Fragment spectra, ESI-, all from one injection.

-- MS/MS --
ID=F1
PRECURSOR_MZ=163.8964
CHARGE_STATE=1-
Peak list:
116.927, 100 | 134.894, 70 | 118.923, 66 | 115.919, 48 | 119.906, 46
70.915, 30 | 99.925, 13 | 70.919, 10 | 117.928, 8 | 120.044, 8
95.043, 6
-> Reads as inorganic or metal-containing ion. (p = 0.80). tR 0.3 min. Collision energy 21.5.

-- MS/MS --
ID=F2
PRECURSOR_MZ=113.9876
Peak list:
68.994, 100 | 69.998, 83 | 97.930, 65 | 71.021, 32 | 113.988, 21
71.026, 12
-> Losses from the precursor: CO2 to 69.998. The spectrum may be mixed. tR 0.3 min. Collision energy 21.5.

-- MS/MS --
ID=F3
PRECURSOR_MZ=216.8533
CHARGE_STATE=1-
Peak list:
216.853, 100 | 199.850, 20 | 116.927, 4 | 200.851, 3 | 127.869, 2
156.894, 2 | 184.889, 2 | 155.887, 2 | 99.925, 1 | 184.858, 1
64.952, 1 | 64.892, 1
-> Reads as inorganic or metal-containing ion. (p = 0.80). tR 0.3 min. Collision energy 21.5.

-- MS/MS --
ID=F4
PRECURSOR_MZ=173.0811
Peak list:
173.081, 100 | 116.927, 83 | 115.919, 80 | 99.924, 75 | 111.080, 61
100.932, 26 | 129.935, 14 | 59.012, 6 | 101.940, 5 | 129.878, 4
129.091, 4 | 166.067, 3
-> Reads as inorganic or metal-containing ion. (p = 0.80). tR 0.3 min. Collision energy 21.5.

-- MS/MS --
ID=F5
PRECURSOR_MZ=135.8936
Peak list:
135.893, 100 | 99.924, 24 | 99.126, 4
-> Reads as inorganic or metal-containing ion. This scan alone may not settle the call. (p = 0.78). tR 0.3 min. Collision energy 21.5.

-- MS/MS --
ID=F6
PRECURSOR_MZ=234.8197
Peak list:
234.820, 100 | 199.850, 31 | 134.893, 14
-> Reads as inorganic or metal-containing ion. (p = 0.80). tR 0.3 min. Collision energy 21.5.

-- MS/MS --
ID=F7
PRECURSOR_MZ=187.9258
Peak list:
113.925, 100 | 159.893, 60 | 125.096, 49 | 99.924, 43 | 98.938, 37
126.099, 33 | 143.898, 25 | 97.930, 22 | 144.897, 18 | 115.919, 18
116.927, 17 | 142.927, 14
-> Reads as inorganic or metal-containing ion. (p = 0.80). tR 0.3 min. Collision energy 21.5.

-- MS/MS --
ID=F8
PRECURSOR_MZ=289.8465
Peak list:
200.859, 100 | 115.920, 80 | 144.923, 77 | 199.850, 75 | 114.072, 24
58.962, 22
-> Reads as inorganic or metal-containing ion. (p = 0.80). tR 0.3 min. Collision energy 21.5.

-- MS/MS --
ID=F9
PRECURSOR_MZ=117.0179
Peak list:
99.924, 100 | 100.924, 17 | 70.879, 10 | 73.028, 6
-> Reads as inorganic or metal-containing ion. (p = 0.80) The spectrum may be mixed. tR 0.3 min. Collision energy 21.5.

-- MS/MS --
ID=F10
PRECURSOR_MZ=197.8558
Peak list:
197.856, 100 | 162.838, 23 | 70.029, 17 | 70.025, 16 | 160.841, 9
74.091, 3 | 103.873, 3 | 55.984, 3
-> Reads as inorganic or metal-containing ion. This scan alone may not settle the call. (p = 0.78) The spectrum may be mixed. tR 0.3 min. Collision energy 21.5.

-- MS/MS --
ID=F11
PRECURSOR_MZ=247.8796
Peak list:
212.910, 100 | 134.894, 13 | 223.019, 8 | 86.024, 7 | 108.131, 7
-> Reads as inorganic or metal-containing ion. (p = 0.65). tR 0.3 min. Collision energy 21.5.

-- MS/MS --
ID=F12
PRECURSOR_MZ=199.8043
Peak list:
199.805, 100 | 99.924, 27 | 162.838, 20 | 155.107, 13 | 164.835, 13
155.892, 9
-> Reads as inorganic or metal-containing ion. (p = 0.80) The spectrum may be mixed. tR 0.3 min. Collision energy 21.5.

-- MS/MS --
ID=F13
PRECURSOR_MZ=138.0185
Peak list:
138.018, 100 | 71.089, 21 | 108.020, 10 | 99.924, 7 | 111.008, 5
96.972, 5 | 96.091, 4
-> Losses from the precursor: HCN to 111.008. tR 0.3 min. Collision energy 21.5.

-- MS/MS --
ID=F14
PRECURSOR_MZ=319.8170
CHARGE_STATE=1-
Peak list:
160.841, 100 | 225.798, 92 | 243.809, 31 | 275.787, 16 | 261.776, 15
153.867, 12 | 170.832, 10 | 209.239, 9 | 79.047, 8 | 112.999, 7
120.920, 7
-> Reads as inorganic or metal-containing ion. (p = 0.80). tR 0.4 min. Collision energy 21.5.

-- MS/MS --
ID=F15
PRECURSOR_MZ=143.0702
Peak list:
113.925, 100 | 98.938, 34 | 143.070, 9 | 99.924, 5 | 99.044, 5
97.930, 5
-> Reads as inorganic or metal-containing ion. (p = 0.80) The spectrum may be mixed. tR 0.4 min. Collision energy 21.5.

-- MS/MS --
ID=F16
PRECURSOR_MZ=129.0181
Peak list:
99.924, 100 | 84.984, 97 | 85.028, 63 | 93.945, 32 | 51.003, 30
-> Reads as inorganic or metal-containing ion. (p = 0.65) The spectrum may be mixed. tR 0.4 min. Collision energy 21.5.

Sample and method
Organism or sample type: Solanum lycopersicum
Instrument: Thermo Q Exactive Plus Orbitrap
Sample metadata: treatment: hypoxia (48 h waterlogging); material: roots; extract: isopropanol/chloroform/methanol lipid extraction; strain: Moneymaker; method: C30 reversed phase, negative mode; chromatography: Reversed phase; Thermo Accucore C30 (150 x 2.1mm,2.6um)
Dataset: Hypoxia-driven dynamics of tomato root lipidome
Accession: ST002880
